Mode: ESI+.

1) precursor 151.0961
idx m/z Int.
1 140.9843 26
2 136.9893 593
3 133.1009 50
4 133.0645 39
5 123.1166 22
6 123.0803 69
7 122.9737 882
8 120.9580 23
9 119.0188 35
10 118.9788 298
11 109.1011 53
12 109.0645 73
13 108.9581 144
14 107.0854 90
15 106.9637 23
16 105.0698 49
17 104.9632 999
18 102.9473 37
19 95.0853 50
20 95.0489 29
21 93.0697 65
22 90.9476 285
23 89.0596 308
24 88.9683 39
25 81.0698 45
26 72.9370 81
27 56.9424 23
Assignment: Ion C6H15O4+, likely [M+H]+ of C6H14O4; structure open. Some main peaks are unassigned, so the spectrum may be mixed. Retention 13.3 min.

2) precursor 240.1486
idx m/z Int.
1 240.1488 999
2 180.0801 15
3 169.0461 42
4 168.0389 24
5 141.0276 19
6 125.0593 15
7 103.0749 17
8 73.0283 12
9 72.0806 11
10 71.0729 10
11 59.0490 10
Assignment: Low-mass fragments fit 72.0806 C4H10N+, 59.0490 C3H7O+. No formula scored well. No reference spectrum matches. Retention 13.3 min.

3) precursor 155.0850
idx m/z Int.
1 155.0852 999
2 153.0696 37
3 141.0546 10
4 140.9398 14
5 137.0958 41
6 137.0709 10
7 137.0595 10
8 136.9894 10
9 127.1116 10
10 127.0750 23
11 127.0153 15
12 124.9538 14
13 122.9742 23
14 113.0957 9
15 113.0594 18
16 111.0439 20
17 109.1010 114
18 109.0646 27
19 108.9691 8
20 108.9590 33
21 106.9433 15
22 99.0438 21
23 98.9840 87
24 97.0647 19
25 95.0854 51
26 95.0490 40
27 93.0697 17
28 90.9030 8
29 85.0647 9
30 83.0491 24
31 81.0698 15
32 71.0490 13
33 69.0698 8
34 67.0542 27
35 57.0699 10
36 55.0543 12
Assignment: Low-mass fragments fit 81.0698 C6H9+, 67.0542 C5H7+, 55.0543 C4H7+. No formula scored well. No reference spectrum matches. Retention 13.3 min.

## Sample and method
Mass spectrometer: Q Exactive HF
Preparation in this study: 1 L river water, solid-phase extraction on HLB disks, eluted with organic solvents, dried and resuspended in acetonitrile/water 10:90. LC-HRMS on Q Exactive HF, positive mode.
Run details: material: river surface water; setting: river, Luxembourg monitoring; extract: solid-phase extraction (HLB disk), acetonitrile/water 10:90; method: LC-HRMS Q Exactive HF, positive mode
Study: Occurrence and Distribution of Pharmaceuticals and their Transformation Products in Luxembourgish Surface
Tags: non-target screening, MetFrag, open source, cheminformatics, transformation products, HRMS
